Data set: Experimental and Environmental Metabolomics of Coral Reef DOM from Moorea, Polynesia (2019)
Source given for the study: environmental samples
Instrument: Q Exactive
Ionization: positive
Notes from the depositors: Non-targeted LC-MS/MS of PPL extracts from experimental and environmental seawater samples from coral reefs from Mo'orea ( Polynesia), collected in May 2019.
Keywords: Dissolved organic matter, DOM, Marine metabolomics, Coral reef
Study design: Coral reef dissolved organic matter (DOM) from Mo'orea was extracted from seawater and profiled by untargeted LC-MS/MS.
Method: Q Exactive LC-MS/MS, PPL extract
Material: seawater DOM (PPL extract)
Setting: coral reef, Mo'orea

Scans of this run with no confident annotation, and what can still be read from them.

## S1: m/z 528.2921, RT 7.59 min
185.0922 / 100% "C8H13N2O3+", 296.1244 / 47% "C13H18N3O5+", 213.0872 / 18% "C9H13N2O4+", 427.2444 / 18% "C21H35N2O7+", 528.2924 / 13% "C25H42N3O9+ precursor", 203.1029 / 13% "C8H15N2O4+", 251.1030 / 12% "C12H15N2O4+", 167.0818 / 10% "C8H11N2O2+", 381.2387 / 9% "C20H33N2O5+", 102.0550 / 9% "C4H8NO2+", 314.1348 / 8% "C13H20N3O6+", 231.0979 / 8% "C9H15N2O5+", 168.0657 / 6% "C8H10NO3+", 155.0817 / 5% "C7H11N2O2+", 130.0501 / 5% "C5H8NO3+"
ID: Best ion formula, uncertain: C25H42N3O9+. Confidence 0.84.

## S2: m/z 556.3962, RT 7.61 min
154.1228 / 100% "C9H16NO+", 171.1493 / 80% "C9H19N2O+", 341.2438 / 24% "C18H33N2O4+", 369.2751 / 22% "C20H37N2O4+", 196.1697 / 12% "C12H22NO+", 323.2332 / 12% "C18H31N2O3+", 351.2646 / 12% "C20H35N2O3+", 333.2538 / 7% "C20H33N2O2+", 153.1387 / 7% "C9H17N2+", 109.1013 / 5% "C8H13+", 305.2228 / 5% "C18H29N2O2+", 172.1333 / 5% "C9H18NO2+", 213.1963 / 5% "C12H25N2O+", 182.1541 / 4% "C11H20NO+"
ID: Likely formula C29H53N3O7 ([M+H]+, ion C29H54N3O7+). Confidence 0.81.

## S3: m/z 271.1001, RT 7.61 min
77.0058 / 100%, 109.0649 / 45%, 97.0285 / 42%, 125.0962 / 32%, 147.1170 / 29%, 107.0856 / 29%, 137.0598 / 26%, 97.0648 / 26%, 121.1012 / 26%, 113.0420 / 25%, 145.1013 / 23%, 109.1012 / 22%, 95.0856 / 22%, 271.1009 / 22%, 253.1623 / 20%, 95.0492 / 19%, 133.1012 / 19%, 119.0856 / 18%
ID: Tentative formulas, best first: C13H19O4S+ (92% of fragment height). If right, neutral C13H18O4S, [M+H]+. Under C13H19O4S+: main product ions: 147.1170 C11H15+, 145.1013 C11H13+, 137.0598 C8H9O2+, 133.1012 C10H13+, 125.0962 C8H13O+, 121.1012 C9H13+, 119.0856 C9H11+, 113.0420 C6H9S+, 109.1012 C8H13+, 109.0649 C7H9O+, 107.0856 C8H11+, 97.0648 C6H9O+, 97.0285 C5H5O2+, 95.0856 C7H11+, 95.0492 C6H7O+, 77.0058 C2H5OS+. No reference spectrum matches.

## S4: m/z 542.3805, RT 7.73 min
154.1227 / 100% "C9H16NO+", 171.1493 / 83% "C9H19N2O+", 355.2593 / 24% "C19H35N2O4+", 341.2437 / 22% "C18H33N2O4+", 323.2331 / 16% "C18H31N2O3+", 305.2226 / 8% "C18H29N2O2+", 109.1012 / 5% "C8H13+", 170.1176 / 5% "C9H16NO2+", 153.1386 / 4% "C9H17N2+"
ID: Best ion formula, uncertain: C28H52N3O7+. Confidence 0.76.

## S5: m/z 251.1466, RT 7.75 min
159.1169 / 100% "C12H15+ (C3H8OS lost)", 201.1638 / 61% "C15H21+ (H2OS lost)", 173.1326 / 42% "C13H17+ (C2H6OS lost)", 202.1716 / 31% "C15H22+•", 145.1012 / 30% "C11H13+", 147.1169 / 27% "C11H15+", 133.1012 / 21% "C10H13+", 119.0856 / 20% "C9H11+", 233.1539 / 19%, 187.1481 / 17% "C14H19+ (CH4OS lost)", 161.1325 / 16% "C12H17+ (C3H6OS lost)", 251.1462 / 16% "C15H23OS+ precursor", 105.0699 / 15% "C8H9+", 131.0856 / 15% "C10H11+", 107.0855 / 14% "C8H11+", 203.1795 / 13% "C15H23+ (OS lost)", 121.1012 / 13% "C9H13+", 189.1638 / 13% "C14H21+ (CH2OS lost)"
ID: Best ion formula, uncertain: C15H23OS+. Confidence 0.66.

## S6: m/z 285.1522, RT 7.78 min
285.1520 / 100% "C15H25O3S+ precursor", 197.0631 / 88% "C10H13O2S+ (C5H12O lost)", 145.1012 / 40% "C11H13+", 133.1013 / 34% "C10H13+", 147.1169 / 29% "C11H15+", 205.1588 / 24% "C14H21O+ (CH4O2S lost)", 153.0733 / 23% "C9H13S+", 107.0856 / 23% "C8H11+", 179.0527 / 22%, 121.1012 / 21% "C9H13+", 119.0856 / 20% "C9H11+", 159.1170 / 19% "C12H15+", 105.0700 / 19% "C8H9+", 267.1401 / 18%, 81.0701 / 18% "C6H9+", 95.0855 / 17% "C7H11+", 109.0648 / 17% "C7H9O+", 97.0649 / 17% "C6H9O+"
ID: Likely formula C15H24O3S ([M+H]+, ion C15H25O3S+). A better scan would help confirm this. Confidence 0.84.

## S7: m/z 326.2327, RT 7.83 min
154.1227 / 100% "C9H16NO+", 172.1333 / 49% "C9H18NO2+", 109.1012 / 15% "C8H13+", 291.1596 / 13%, 309.1700 / 10%, 155.1261 / 8%, 308.2397 / 7%, 273.1491 / 6%, 171.1493 / 6%, 149.0961 / 6% "C10H13O+", 125.0597 / 5% "C7H9O2+", 291.1956 / 5% "C18H27O3+ (H2O + NH3 lost)", 137.0962 / 5% "C9H13O+", 119.0856 / 4% "C9H11+", 95.0856 / 4% "C7H11+"
ID: Likely formula C18H31NO4 ([M+H]+, ion C18H32NO4+). Confidence 0.85.

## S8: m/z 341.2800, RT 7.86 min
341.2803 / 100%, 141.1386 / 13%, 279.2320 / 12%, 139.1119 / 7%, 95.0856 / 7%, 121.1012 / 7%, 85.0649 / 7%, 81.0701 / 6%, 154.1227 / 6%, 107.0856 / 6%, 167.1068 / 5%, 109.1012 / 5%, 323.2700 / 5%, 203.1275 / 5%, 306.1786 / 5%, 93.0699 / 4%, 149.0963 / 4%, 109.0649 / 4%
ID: Neutral losses: H2O to 323.2700. Tentative formulas, best first: C19H37N2O3+ (87% of fragment height). If right, neutral C19H36N2O3, [M+H]+. Under C19H37N2O3+: fragments: 323.2700 C19H35N2O2+, 279.2320 C18H31O2+, 167.1068 C10H15O2+, 154.1227 C9H16NO+, 149.0963 C10H13O+, 141.1386 C8H17N2+, 139.1119 C9H15O+, 121.1012 C9H13+, 109.1012 C8H13+, 109.0649 C7H9O+, 107.0856 C8H11+, 95.0856 C7H11+, 93.0699 C7H9+, 85.0649 C5H9O+, 81.0701 C6H9+. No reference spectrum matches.

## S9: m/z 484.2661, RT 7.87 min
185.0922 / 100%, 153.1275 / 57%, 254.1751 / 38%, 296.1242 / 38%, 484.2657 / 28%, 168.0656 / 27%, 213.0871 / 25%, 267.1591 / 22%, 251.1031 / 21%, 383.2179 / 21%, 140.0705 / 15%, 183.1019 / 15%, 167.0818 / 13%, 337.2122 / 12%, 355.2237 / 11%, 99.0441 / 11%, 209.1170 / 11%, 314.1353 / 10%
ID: Neutral losses: C5H7NO3 to 355.2237. Fragments with one fitting formula: 168.0656 C8H10NO3+, 167.0818 C8H11N2O2+, 153.1275 C10H17O+, 140.0705 C7H10NO2+, 99.0441 C5H7O2+. Tentative formulas, best first: C23H38N3O8+ (100% of fragment height). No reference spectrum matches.

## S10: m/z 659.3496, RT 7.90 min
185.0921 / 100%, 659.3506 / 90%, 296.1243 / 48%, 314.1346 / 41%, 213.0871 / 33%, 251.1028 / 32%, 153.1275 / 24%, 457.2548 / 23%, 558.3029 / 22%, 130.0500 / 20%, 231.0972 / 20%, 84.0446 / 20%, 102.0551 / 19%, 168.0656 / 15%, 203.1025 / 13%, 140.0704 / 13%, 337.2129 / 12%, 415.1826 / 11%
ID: Fragments with one fitting formula: 168.0656 C8H10NO3+, 153.1275 C10H17O+, 140.0704 C7H10NO2+, 130.0500 C5H8NO3+, 102.0551 C4H8NO2+, 84.0446 C4H6NO+. No formula scored well. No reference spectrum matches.

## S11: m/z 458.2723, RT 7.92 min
249.1309 / 100% "C15H21OS+", 200.1559 / 60% "C15H20+•", 192.1383 / 27% "C12H18NO+", 267.1414 / 17% "C15H23O2S+", 193.0683 / 14% "C11H13OS+", 177.0733 / 11% "C11H13S+", 119.0492 / 7% "C8H7O+", 205.1046 / 7% "C13H17S+", 219.1203 / 6% "C14H19S+", 185.1324 / 6% "C14H17+", 191.0891 / 5% "C12H15S+", 171.1168 / 4% "C13H15+"
ID: Best ion formula, uncertain: C27H40NO3S+. Confidence 0.73.

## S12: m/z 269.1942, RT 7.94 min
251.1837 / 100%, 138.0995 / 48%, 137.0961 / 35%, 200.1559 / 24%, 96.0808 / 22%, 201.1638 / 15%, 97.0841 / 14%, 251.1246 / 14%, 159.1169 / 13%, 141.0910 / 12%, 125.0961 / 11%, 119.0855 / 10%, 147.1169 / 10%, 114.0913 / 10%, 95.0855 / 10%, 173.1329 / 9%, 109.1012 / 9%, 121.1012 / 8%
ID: Best ion formula, uncertain: C15H26NO3+. The selected precursor is its M+1 isotope peak.

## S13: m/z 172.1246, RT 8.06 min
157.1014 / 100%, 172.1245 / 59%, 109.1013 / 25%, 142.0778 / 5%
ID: Fragments with one fitting formula: 157.1014 C12H13+. No formula scored well. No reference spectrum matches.

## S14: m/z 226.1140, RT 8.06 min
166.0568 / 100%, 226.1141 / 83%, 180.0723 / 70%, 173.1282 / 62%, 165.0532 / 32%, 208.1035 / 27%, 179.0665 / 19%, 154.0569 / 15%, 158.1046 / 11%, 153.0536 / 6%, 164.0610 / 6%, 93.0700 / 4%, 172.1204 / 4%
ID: Neutral losses: H2O to 208.1035, C2H6O to 180.0723. Fragments with one fitting formula: 173.1282 C8H17N2O2+. No formula scored well. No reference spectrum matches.

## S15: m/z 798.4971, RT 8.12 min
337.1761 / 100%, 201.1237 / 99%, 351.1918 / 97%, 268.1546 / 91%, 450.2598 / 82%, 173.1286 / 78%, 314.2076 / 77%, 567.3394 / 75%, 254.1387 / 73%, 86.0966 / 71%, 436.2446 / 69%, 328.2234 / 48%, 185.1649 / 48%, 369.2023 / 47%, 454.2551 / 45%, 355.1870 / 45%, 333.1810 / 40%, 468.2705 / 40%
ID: Fragments with one fitting formula: 173.1286 C8H17N2O2+, 86.0966 C5H12N+. No formula scored well. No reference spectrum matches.

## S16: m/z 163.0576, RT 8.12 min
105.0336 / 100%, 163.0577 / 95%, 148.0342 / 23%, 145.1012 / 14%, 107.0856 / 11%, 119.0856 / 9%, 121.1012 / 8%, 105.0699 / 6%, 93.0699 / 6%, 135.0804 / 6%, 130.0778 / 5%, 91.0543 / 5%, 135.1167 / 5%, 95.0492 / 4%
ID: Fragments with one fitting formula: 105.0699 C8H9+. No formula scored well. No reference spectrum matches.

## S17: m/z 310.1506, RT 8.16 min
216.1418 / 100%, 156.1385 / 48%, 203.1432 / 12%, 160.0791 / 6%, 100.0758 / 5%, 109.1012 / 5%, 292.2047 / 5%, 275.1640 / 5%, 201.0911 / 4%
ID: Fragments with one fitting formula: 100.0758 C5H10NO+. No formula scored well. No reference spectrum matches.

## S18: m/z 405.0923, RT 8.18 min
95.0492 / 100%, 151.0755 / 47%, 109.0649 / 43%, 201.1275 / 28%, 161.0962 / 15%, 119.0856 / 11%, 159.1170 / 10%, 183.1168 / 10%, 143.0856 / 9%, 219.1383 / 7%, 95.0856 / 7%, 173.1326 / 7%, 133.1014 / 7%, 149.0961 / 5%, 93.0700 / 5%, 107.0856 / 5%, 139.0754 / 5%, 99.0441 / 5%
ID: Fragments with one fitting formula: 173.1326 C13H17+, 159.1170 C12H15+, 151.0755 C9H11O2+, 149.0961 C10H13O+, 143.0856 C11H11+, 139.0754 C8H11O2+, 133.1014 C10H13+, 119.0856 C9H11+, 109.0649 C7H9O+, 107.0856 C8H11+, 95.0856 C7H11+, 95.0492 C6H7O+, 93.0700 C7H9+. No formula scored well. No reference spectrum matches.

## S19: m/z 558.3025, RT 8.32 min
185.0921 / 100% "C8H13N2O3+", 296.1243 / 33% "C13H18N3O5+", 457.2547 / 24% "C22H37N2O8+", 153.1275 / 23% "C10H17O+", 213.0871 / 21% "C9H13N2O4+", 337.2123 / 18% "C18H29N2O4+", 251.1028 / 18% "C12H15N2O4+", 558.3025 / 14% "C26H44N3O10+ precursor", 429.2599 / 12% "C21H37N2O7+", 167.0816 / 12% "C8H11N2O2+", 254.1753 / 12% "C14H24NO3+", 102.0550 / 12% "C4H8NO2+", 231.0977 / 11% "C9H15N2O5+", 383.2178 / 8% "C19H31N2O6+", 203.1028 / 7% "C8H15N2O4+", 168.0656 / 7% "C8H10NO3+", 155.0815 / 6% "C7H11N2O2+", 130.0500 / 6% "C5H8NO3+"
ID: Best ion formula, uncertain: C26H44N3O10+. Confidence 0.66.

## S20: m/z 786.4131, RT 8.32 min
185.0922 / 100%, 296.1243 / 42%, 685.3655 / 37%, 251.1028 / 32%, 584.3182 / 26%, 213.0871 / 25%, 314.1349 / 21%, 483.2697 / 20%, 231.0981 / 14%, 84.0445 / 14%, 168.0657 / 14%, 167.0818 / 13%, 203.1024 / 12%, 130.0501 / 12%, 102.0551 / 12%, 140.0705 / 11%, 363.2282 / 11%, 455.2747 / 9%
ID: Fragments with one fitting formula: 168.0657 C8H10NO3+, 167.0818 C8H11N2O2+, 140.0705 C7H10NO2+, 130.0501 C5H8NO3+, 102.0551 C4H8NO2+, 84.0445 C4H6NO+. No formula scored well. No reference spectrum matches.

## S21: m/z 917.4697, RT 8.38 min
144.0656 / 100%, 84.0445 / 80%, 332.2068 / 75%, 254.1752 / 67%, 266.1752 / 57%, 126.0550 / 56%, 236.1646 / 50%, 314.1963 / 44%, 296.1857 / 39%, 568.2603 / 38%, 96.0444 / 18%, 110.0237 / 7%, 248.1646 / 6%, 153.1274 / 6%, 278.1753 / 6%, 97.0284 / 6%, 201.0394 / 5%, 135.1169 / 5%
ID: Fragments with one fitting formula: 153.1274 C10H17O+, 144.0656 C6H10NO3+, 135.1169 C10H15+, 126.0550 C6H8NO2+, 110.0237 C5H4NO2+, 97.0284 C5H5O2+, 96.0444 C5H6NO+, 84.0445 C4H6NO+. No formula scored well. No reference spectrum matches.

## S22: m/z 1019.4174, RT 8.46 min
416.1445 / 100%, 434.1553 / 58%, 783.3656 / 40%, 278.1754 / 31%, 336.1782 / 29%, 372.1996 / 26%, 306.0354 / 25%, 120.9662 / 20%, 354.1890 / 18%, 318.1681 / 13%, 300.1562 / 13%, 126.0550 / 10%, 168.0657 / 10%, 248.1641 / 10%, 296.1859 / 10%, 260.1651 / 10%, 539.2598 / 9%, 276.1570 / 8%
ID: Fragments with one fitting formula: 168.0657 C8H10NO3+, 126.0550 C6H8NO2+. No formula scored well. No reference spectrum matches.

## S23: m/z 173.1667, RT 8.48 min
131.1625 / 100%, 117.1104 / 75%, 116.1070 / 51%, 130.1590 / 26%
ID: Fragments with one fitting formula: 130.1590 C8H20N+, 116.1070 C6H14NO+. No formula scored well. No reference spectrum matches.

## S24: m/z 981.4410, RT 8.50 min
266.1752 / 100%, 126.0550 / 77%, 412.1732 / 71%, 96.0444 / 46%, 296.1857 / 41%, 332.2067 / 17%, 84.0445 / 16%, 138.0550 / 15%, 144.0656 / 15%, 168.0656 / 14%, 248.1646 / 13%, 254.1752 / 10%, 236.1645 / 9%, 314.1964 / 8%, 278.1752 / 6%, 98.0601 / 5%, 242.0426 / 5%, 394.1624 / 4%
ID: Fragments with one fitting formula: 168.0656 C8H10NO3+, 144.0656 C6H10NO3+, 138.0550 C7H8NO2+, 126.0550 C6H8NO2+, 98.0601 C5H8NO+, 96.0444 C5H6NO+, 84.0445 C4H6NO+. No formula scored well. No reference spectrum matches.

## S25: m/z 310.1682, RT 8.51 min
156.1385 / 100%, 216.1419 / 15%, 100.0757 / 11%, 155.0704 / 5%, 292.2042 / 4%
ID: Tentative formulas, best first: C13H28NO5S+ (81% of fragment height); C16H25ClN3O+ (61% of fragment height). If right, neutral C13H27NO5S, [M+H]+. Under C13H28NO5S+: main product ions: 216.1419 C11H22NOS+, 156.1385 C9H18NO+, 155.0704 C8H11O3+, 100.0757 C5H10NO+. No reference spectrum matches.
